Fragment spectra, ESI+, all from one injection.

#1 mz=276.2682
81.0704 5 C6H9+
91.0546 45 C7H7+
93.0703 6 C7H9+
95.0858 5 C7H11+
107.0857 5 C8H11+
121.1012 5 C9H13+
135.1167 5 C10H15+
165.0697 9
184.2058 26 C12H26N+ loss of C7H8
276.2682 100 C19H34N+ (precursor)
ID: C19H34N+; most likely C19H34N as [M]+. No structure assigned. Likely class: Benzene and substituted derivatives. Estimated probability 0.72. tR 5.0 min.
Ranked candidates for C19H34N [M]+: Benzyl-dimethyl-decylammonium, CCCCCCCCCC[N+](C)(C)Cc1ccccc1 (29%); other (71%)

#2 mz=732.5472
87.0445 7 C4H7O2+
89.0601 21 C4H9O2+
99.0808 6 C6H11O+
115.0755 15 C6H11O2+
117.0911 100 C6H13O2+
118.0943 6
133.0859 12
175.1327 41 C9H19O3+
233.1743 14 C12H25O4+
447.3465 7
ID: Tentatively PPG (12), CC(O)COC(C)COC(C)COC(C)COC(C)COC(C)COC(C)COC(C)COC(C)COC(C)COC(C)COC(C)CO (C36H74O13, [M+NH4]+). Estimated probability 0.70. tR 5.0 min.
Ranked candidates for C36H74O13 [M+NH4]+: PPG (12), CC(O)COC(C)COC(C)COC(C)COC(C)COC(C)COC(C)COC(C)COC(C)COC(C)COC(C)COC(C)CO (70%); OCCCOCCCOCCCOCCCOCCCOCCCOCCCOCCCOCCCOCCCOCCCOCCCO (5%); other (25%)

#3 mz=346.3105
81.0704 5 C6H9+
91.0546 49 C7H7+
95.0859 7 C7H11+
109.1013 5 C8H13+
119.0856 37 C9H11+
135.0439 7
212.2370 9 C14H30N+
254.2474 27 C16H32NO+ loss of C7H8
255.2507 5
346.3099 100 C23H40NO+ (precursor)
ID: C23H40NO+; most likely C23H40NO as [M]+. No structure assigned. Likely class: Benzene and substituted derivatives. Estimated probability 0.81. tR 5.0 min.
Ranked candidates for C23H40NO [M]+: CC(=O)CCCCCCCCCCCC[N+](C)(C)Cc1ccccc1 (25%); other (75%)

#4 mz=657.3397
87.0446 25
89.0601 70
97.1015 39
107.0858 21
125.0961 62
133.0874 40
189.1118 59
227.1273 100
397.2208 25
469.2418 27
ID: Low-mass fragments fit 125.0961 C8H13O+, 107.0858 C8H11+, 97.1015 C7H13+, 89.0601 C4H9O2+, 87.0446 C4H7O2+. Commonly read as 89.0601 (polyethylene glycol unit), though other structures fit. No confident formula. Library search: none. tR 5.0 min.

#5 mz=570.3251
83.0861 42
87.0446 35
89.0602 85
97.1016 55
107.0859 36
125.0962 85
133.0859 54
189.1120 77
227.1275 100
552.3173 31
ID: Neutral losses: H2O to 552.3173. Ranked ion formulas (unconfirmed): C29H48NO10+ 0.80; C27H49NNaO10+ 0.14. Assuming C29H48NO10+: main product ions: 552.3173 C29H46NO9+, 227.1275 C12H19O4+, 189.1120 C9H17O4+, 125.0962 C8H13O+, 107.0859 C8H11+, 97.1016 C7H13+, 89.0602 C4H9O2+, 87.0446 C4H7O2+, 83.0861 C6H11+. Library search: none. tR 5.0 min.

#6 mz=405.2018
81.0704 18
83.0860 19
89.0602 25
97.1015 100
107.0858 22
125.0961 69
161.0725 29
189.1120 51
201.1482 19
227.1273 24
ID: Low-mass fragments fit 125.0961 C8H13O+, 107.0858 C8H11+, 97.1015 C7H13+, 89.0602 C4H9O2+, 83.0860 C6H11+, 81.0704 C6H9+. Commonly read as 89.0602 (polyethylene glycol unit), though other structures fit. Ranked ion formulas (unconfirmed): C21H29N2O6+ 0.41. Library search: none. tR 5.0 min.

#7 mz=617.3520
89.0601 38 C4H9O2+
97.1015 47 C7H13+
125.0961 69 C8H13O+
189.1119 67 C9H17O4+
213.1118 34 C11H17O4+
227.1274 100 C12H19O4+
241.1430 39 C13H21O4+
255.1586 33 C14H23O4+
411.2371 45 C22H35O7+
429.2475 38 C22H37O8+
ID: Ion formula probably C31H53O12+. tR 5.0 min.

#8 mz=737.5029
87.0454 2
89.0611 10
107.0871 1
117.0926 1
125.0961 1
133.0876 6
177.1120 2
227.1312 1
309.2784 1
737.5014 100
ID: The ion is C36H74NaO13+. Another ion of the same compound would help confirm this. tR 5.0 min.

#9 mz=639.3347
87.0446 8 C4H7O2+
89.0602 30 C4H9O2+
97.1015 7 C7H13+
125.0961 10 C8H13O+
133.0859 18
189.1118 7 C9H17O4+
211.0938 14 C9H16NaO4+
227.1273 13 C12H19O4+
451.2313 12
639.3341 100 C31H52NaO12+ (precursor)
ID: Ion formula probably C31H52NaO12+. Estimated probability 0.62. tR 5.0 min.

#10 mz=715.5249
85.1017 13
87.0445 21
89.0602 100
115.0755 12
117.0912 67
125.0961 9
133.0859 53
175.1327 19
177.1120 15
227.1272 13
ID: Low-mass fragments fit 125.0961 C8H13O+, 117.0912 C6H13O2+, 115.0755 C6H11O2+, 89.0602 C4H9O2+, 87.0445 C4H7O2+, 85.1017 C6H13+. Commonly read as 89.0602 (polyethylene glycol unit), though other structures fit. Ranked ion formulas (unconfirmed): C40H76O8P+ 0.48. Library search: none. tR 5.0 min.

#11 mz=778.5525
85.1016 16 C6H13+
87.0445 14 C4H7O2+
89.0601 100 C4H9O2+
90.0634 4
117.0911 10 C6H13O2+
131.0703 4 C6H11O3+
133.0858 50
177.1119 16 C8H17O4+
215.2002 7 C13H27O2+
259.2264 4 C15H31O3+
ID: Tentatively CCCCCCCCCOCCOCCOCCOCCOCCOCCOCCOCCOCCOCCOCCOCCOCCOCCO or a related isomer (C37H76O15, [M+NH4]+). Estimated probability 0.51. tR 5.0 min.
Ranked candidates for C37H76O15 [M+NH4]+: CCCCCCCCCOCCOCCOCCOCCOCCOCCOCCOCCOCCOCCOCCOCCOCCOCCO (38%); other (62%)

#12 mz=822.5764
85.1017 18 C6H13+
87.0445 16 C4H7O2+
89.0601 100 C4H9O2+
90.0633 4
117.0911 12 C6H13O2+
131.0703 4 C6H11O3+
133.0858 50
177.1119 16 C8H17O4+
215.2003 6 C13H27O2+
259.2263 4 C15H31O3+
ID: Tentatively CCCCCCCCCOCCOCCOCCOCCOCCOCCOCCOCCOCCOCCOCCOCCOCCOCCOCCO or a related isomer (C39H80O16, [M+NH4]+). Estimated probability 0.50. tR 5.0 min.
Ranked candidates for C39H80O16 [M+NH4]+: CCCCCCCCCOCCOCCOCCOCCOCCOCCOCCOCCOCCOCCOCCOCCOCCOCCOCCO (34%); CCCCCCC(C)COCCOCCOCCOCCOCCOCCOCCOCCOCCOCCOCCOCCOCCOCCOCCO (in silico) (3%); other (63%)

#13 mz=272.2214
85.1016 5 C6H13+
90.0554 100 C3H8NO2+
91.0585 3
95.0859 9 C7H11+
109.1014 7 C8H13+
183.1741 13 C12H23O+ loss of C3H7NO2
212.2005 5 C13H26NO+ loss of C2H4O2
254.2110 24 C15H28NO2+ loss of H2O
255.2143 5
272.2216 7 C15H30NO3+ (precursor)
ID: [M+H]+ of C15H29NO3; probably 2-(dodecanoylamino)propanoic acid, CCCCCCCCCCCC(=O)NC(C)C(=O)O or a near isomer. Estimated probability 0.81. tR 5.0 min.
Ranked candidates for C15H29NO3 [M+H]+: 2-(dodecanoylamino)propanoic acid, CCCCCCCCCCCC(=O)NC(C)C(=O)O (40%); N-Dodecanoyl-N-methylglycine, CCCCCCCCCCCC(=O)N(C)CC(=O)O (17%); other (43%)

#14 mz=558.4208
85.1017 19 C6H13+
87.0445 6 C4H7O2+
89.0602 100 C4H9O2+
90.0634 5
117.0911 7 C6H13O2+
133.0859 54
177.1120 18 C8H17O4+
215.2002 9 C13H27O2+
259.2263 5 C15H31O3+
541.3947 7 C27H57O10+ loss of NH3
ID: Tentatively CCCCCCCCCOCCOCCOCCOCCOCCOCCOCCOCCOCCO (C27H56O10, [M+NH4]+). Estimated probability 0.70. tR 5.0 min.
Ranked candidates for C27H56O10 [M+NH4]+: CCCCCCCCCOCCOCCOCCOCCOCCOCCOCCOCCOCCO (70%); other (30%)

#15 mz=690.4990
85.1017 17 C6H13+
87.0445 11 C4H7O2+
89.0602 100 C4H9O2+
90.0634 5
117.0911 9 C6H13O2+
133.0859 51
171.1741 4
177.1119 17 C8H17O4+
215.2003 7 C13H27O2+
259.2263 4 C15H31O3+
ID: Tentatively CCCCCCCCCOCCOCCOCCOCCOCCOCCOCCOCCOCCOCCOCCOCCO (C33H68O13, [M+NH4]+). Estimated probability 0.52. tR 5.0 min.
Ranked candidates for C33H68O13 [M+NH4]+: CCCCCCCCCOCCOCCOCCOCCOCCOCCOCCOCCOCCOCCOCCOCCO (52%); other (48%)

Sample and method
Source given for the study: environmental samples
Instrument: Q Exactive
Setting: roommates apartment
Material: surface swab
Extract: 50% ethanol swab
Project: MS Human Habitat Group 4
Tags: Room, floor, furniture, environment
Repository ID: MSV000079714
